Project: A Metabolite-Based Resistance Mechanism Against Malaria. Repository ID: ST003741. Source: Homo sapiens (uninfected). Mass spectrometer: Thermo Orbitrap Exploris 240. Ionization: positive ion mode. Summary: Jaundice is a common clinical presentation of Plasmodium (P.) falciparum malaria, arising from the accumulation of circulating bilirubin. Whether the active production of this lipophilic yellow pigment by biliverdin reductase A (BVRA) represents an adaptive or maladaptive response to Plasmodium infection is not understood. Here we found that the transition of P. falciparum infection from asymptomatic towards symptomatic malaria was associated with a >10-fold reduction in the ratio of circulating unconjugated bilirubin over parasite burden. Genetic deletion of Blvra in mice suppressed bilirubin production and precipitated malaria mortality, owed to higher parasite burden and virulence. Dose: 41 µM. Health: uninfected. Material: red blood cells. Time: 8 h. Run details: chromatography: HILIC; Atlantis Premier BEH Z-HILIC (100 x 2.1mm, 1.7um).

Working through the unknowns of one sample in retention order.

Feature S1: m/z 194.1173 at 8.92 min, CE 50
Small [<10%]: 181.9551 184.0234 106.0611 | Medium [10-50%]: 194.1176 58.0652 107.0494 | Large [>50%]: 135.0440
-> Losses from the precursor: C3H9N to 135.0440. By mass alone: 107.0494 C7H7O+, 58.0652 C3H8N+.

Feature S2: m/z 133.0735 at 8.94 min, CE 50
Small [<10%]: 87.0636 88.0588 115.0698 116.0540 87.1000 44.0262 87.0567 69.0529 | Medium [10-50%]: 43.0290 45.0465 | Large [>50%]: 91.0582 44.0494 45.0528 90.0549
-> By mass alone: 90.0549 C3H8NO2+, 44.0494 C2H6N+. The spectrum may be mixed.

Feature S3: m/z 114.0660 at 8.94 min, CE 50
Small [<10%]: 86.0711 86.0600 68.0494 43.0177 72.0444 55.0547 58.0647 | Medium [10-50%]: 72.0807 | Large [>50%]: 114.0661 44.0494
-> Fragment formulas: 86.0711 C3H8N3+, 44.0494 C2H6N+, 43.0177 C2H3O+. Likely Creatinine, CN1CC(=O)NC1=N (C4H7N3O, [M+H]+). Likely class: Carboxylic acids and derivatives. (p = 0.87).
Chance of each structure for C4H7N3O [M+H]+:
Creatinine, CN1CC(=O)NC1=N: 0.87
not listed: 0.13

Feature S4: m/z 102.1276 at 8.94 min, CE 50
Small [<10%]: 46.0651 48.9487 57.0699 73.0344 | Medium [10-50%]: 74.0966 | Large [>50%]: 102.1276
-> Losses from the precursor: C2H4 to 74.0966, C2H7N to 57.0699, C4H8 to 46.0651. Ion C6H16N+, likely [M+H]+ of C6H15N; structure open. Likely class: Organonitrogen compounds. (p = 0.87).
Chance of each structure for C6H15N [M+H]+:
Triethylamine, CCN(CC)CC: 0.48
hexylamine, CCCCCCN: 0.10
N,N-dimethylbutylamine, CCCCN(C)C: 0.05
not listed: 0.37

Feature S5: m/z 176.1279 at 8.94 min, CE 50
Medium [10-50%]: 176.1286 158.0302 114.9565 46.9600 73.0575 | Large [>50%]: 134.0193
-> Tentative composition C8H18NO3+. Some main peaks are unassigned, so the spectrum may be mixed. The spectrum may be mixed.

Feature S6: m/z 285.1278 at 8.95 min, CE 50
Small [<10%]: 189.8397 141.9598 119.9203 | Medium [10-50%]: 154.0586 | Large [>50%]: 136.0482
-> Tentatively Creatine, CN(CC(=O)O)C(=N)N (C4H9N3O2, [2M+Na]+). Likely class: Carboxylic acids and derivatives. Another ion of the same compound would help confirm this. (p = 0.69)

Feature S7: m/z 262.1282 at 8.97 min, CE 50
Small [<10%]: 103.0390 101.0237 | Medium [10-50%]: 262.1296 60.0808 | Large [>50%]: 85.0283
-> Main product ions: 85.0283 C4H5O2+, 60.0808 C3H10N+. Likely the lipid CAR 4:1;O2 (C11H19NO6, [M+H]+). (p = 0.84)

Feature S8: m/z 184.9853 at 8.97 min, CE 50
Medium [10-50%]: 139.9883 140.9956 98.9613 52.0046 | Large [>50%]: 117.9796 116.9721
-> Reads as inorganic or metal-containing ion. (p = 0.80)

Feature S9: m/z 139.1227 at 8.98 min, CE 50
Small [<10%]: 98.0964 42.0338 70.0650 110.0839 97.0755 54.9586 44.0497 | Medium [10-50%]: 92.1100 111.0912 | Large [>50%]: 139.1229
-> Losses from the precursor: C2H4 to 111.0912, C3H6 to 97.0755. Ion formula C8H15N2+; adduct and structure open. (p = 1.00)

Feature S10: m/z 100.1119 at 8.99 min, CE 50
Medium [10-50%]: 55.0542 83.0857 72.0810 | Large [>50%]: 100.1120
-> Losses from the precursor: NH3 to 83.0857, C2H4 to 72.0810, C2H7N to 55.0542. Ion C6H14N+, likely [M+H]+ of C6H13N; structure open. Likely class: Organonitrogen compounds. (p = 0.88).
Chance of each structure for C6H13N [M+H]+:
Cyclohexylamine, NC1CCCCC1: 0.12
2,2,3,3-tetramethylaziridine, CC1(C)NC1(C)C: 0.04
not listed: 0.84

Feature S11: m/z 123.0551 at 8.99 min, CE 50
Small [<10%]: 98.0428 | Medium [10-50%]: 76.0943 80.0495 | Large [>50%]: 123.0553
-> Losses from the precursor: HNCO to 80.0495. Tentative composition C6H7N2O+.

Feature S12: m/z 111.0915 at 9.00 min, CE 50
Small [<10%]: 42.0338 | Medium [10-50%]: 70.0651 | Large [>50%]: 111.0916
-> Ion formula C6H11N2+; adduct and structure open. This scan alone may not settle the call. (p = 0.97)

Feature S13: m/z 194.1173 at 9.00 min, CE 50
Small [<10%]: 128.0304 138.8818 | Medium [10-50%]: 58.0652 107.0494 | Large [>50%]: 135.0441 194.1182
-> Losses from the precursor: C3H9N to 135.0441. By mass alone: 107.0494 C7H7O+, 58.0652 C3H8N+.

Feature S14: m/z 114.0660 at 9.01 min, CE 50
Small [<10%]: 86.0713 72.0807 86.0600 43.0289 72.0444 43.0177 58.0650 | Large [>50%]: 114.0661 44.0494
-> Likely Creatinine, CN1CC(=O)NC1=N (C4H7N3O, [M+H]+). Likely class: Carboxylic acids and derivatives. (p = 0.87).
Chance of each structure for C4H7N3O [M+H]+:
Creatinine, CN1CC(=O)NC1=N: 0.87
not listed: 0.13

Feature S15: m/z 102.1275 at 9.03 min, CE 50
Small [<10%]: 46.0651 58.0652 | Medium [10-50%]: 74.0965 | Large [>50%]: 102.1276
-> Losses from the precursor: C2H4 to 74.0965, C4H8 to 46.0651. Fragment formulas: 74.0965 C4H12N+, 46.0651 C2H8N+. Likely Triethylamine, CCN(CC)CC (C6H15N, [M+H]+). Likely class: Organonitrogen compounds. (p = 0.71).
Chance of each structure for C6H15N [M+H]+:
Triethylamine, CCN(CC)CC: 0.71
not listed: 0.29

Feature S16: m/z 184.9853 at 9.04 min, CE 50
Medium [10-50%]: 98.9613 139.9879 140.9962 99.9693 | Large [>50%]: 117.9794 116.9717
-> Reads as inorganic or metal-containing ion. (p = 0.80)

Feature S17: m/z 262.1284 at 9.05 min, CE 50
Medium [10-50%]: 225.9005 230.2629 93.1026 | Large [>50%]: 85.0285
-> Ion formula C11H20NO6+; adduct and structure open. This scan alone may not settle the call. Some main peaks are unassigned, so the spectrum may be mixed.

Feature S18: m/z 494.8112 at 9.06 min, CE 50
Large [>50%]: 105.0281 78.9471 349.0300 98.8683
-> Reads as inorganic or metal-containing ion. This scan alone may not settle the call. (p = 0.78)

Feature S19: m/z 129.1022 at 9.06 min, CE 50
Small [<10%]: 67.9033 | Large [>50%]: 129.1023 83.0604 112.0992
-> Losses from the precursor: C2H6O to 83.0604. Ion C6H13N2O+, likely [M+H]+ of C6H12N2O; structure open. (p = 0.87).
Chance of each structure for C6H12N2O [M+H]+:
1-oxido-4-aza-1-azoniabicyclo[2.2.2]octane, [O-][N+]12CCN(CC1)CC2: 0.24
N-(3,4,5,6-tetrahydro-2H-azepin-7-yl)hydroxylamine, ONC1=NCCCCC1: 0.14
CCC1=NCCCN1O: 0.06
not listed: 0.56

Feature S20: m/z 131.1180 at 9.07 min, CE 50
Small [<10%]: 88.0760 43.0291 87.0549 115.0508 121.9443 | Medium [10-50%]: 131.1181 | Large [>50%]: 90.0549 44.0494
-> Ion formula C6H15N2O+; adduct and structure open.

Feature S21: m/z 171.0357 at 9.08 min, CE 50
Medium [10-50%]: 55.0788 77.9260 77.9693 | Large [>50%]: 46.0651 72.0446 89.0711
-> By mass alone: 46.0651 C2H8N+. The spectrum may be mixed.

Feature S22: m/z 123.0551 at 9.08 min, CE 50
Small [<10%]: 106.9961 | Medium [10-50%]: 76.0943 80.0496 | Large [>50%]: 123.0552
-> Losses from the precursor: HNCO to 80.0496. Tentative composition C6H7N2O+.

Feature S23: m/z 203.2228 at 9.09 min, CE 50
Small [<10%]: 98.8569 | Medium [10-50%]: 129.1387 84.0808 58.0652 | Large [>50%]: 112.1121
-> Spermine, NCCCNCCCCNCCCN; C10H26N4, [M+H]+. No standard was run. Some main peaks are unassigned, so the spectrum may be mixed.

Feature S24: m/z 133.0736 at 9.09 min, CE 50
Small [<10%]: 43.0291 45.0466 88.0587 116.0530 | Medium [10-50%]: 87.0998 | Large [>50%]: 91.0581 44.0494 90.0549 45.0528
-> By mass alone: 90.0549 C3H8NO2+, 44.0494 C2H6N+. The spectrum may be mixed.

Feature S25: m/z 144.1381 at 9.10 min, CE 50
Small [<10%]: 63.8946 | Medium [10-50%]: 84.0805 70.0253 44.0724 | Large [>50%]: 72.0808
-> Ion C8H18NO+, likely [M+H]+ of C8H17NO; structure open. (p = 0.87) The spectrum may be mixed.

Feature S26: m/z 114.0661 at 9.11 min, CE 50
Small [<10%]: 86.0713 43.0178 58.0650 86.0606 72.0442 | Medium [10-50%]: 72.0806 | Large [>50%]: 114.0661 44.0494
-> Likely Creatinine, CN1CC(=O)NC1=N (C4H7N3O, [M+H]+). Likely class: Carboxylic acids and derivatives. (p = 0.87).
Chance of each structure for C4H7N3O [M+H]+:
Creatinine, CN1CC(=O)NC1=N: 0.87
not listed: 0.13

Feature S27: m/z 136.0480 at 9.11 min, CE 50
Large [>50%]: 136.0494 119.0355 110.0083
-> Ion formula C4H7N3NaO+; adduct and structure open. Another ion of the same compound would help confirm this. The spectrum may be mixed.

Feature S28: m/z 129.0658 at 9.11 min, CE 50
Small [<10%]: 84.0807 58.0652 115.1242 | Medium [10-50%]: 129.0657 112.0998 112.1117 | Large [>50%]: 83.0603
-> Losses from the precursor: CH2O2 to 83.0603. Ion C5H9N2O2+, likely [M+H]+ of C5H8N2O2; structure open. Likely class: Carboxylic acids and derivatives. This scan alone may not settle the call. (p = 0.80) The spectrum may be mixed.

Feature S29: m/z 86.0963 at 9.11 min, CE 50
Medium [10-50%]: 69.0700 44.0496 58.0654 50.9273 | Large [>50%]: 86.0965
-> Losses from the precursor: NH3 to 69.0700, C2H4 to 58.0654, C3H6 to 44.0496. Ion C5H12N+, likely [M+H]+ of C5H11N; structure open. (p = 0.80).
Chance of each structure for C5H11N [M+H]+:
2-ethyl-3-methylaziridine, CCC1NC1C: 0.22
Piperidine, C1CCNCC1: 0.11
3-methylbut-3-en-2-amine, C=C(C)C(C)N: 0.09
not listed: 0.58
